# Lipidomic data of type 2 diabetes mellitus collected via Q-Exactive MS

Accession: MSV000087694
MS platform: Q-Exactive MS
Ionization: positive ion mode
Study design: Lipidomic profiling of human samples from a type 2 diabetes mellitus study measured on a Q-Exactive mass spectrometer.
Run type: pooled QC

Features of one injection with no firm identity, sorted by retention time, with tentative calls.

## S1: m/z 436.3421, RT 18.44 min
# tall (> 30 %)
149.0233 [C8H5O3+]
# medium (10–30 %)
71.0862 [C5H11+] 376.2605
# short (≤ 10 %)
57.0706 [C4H9+] 73.0292 [C3H5O2+] 85.1016 89.0603 92.0213 167.0339 [C8H7O4+] 195.0351 195.1223 242.1217 281.1844 391.3414
Assignment: Tentatively Diisononyl phthalate, CC(C)CCCCCCOC(=O)c1ccccc1C(=O)OCCCCCCC(C)C or a related isomer (C26H42O4, [M+NH4]+). Class: Benzene and substituted derivatives.
Structure candidates for C26H42O4 [M+NH4]+, most likely first: Diisononyl phthalate, CC(C)CCCCCCOC(=O)c1ccccc1C(=O)OCCCCCCC(C)C (0.53); Dinonyl phthalate, CCCCCCCCCOC(=O)c1ccccc1C(=O)OCCCCCCCCC (0.04); none of these (0.43)

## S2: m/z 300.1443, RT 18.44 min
# tall (> 30 %)
300.1441 [C14H22NO6+ precursor]
# medium (10–30 %)
106.0654 [C7H8N+ (loss of C7H14O6)]
# short (≤ 10 %)
57.0706 67.0547 83.0858 [C6H11+] 84.9807 89.0600 [C4H9O2+] 93.0578 [C6H7N+•] 133.0858 [C6H13O3+ (loss of C8H9NO3)] 193.0159 256.1629 259.0647 282.1340 [C14H20NO5+ (loss of H2O)] 283.1744
Assignment: Ion formula probably C14H22NO6+. This spectrum alone may not be enough to confirm it.

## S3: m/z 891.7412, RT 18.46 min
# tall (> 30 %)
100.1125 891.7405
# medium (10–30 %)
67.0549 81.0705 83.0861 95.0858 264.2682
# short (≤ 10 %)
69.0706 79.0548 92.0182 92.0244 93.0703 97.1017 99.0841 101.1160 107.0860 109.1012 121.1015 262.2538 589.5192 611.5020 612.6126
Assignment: Ion formula probably C56H100NaO6+.

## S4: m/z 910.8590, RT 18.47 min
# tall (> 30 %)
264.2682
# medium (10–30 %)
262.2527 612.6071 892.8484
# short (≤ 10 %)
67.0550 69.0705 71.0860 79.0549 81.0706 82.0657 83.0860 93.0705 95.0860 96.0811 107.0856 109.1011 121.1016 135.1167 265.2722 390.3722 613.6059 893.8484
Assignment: Ion formula probably C60H112NO4+.

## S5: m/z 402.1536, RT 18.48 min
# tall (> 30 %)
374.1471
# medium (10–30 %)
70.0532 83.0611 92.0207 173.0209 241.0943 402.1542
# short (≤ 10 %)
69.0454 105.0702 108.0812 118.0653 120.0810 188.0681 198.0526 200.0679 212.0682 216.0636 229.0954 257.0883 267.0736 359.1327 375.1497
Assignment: Low-mass fragments fit 118.0653 C8H8N+, 105.0702 C8H9+, 83.0611 C4H7N2+. No formula scored well. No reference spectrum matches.

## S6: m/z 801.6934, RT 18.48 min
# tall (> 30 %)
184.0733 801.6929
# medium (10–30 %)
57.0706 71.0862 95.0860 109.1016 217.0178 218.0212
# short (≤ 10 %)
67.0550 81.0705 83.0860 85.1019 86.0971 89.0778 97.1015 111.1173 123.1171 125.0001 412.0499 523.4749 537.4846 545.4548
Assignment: Low-mass fragments fit 111.1173 C8H15+, 109.1016 C8H13+, 97.1015 C7H13+, 95.0860 C7H11+, 86.0971 C5H12N+, 85.1019 C6H13+, 83.0860 C6H11+, 81.0705 C6H9+, 71.0862 C5H11+. No formula scored well. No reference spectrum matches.

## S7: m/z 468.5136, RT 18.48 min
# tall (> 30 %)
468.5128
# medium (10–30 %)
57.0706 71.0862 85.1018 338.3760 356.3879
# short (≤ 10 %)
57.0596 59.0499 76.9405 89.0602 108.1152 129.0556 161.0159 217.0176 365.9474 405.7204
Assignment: Ion formula C31H66NO+; adduct and structure open. A better scan would help confirm this.

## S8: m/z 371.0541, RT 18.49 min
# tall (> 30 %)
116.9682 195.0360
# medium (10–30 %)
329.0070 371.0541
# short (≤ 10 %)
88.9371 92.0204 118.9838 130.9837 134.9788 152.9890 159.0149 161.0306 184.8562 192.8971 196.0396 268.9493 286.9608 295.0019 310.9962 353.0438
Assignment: Reads as metal adduct ion.
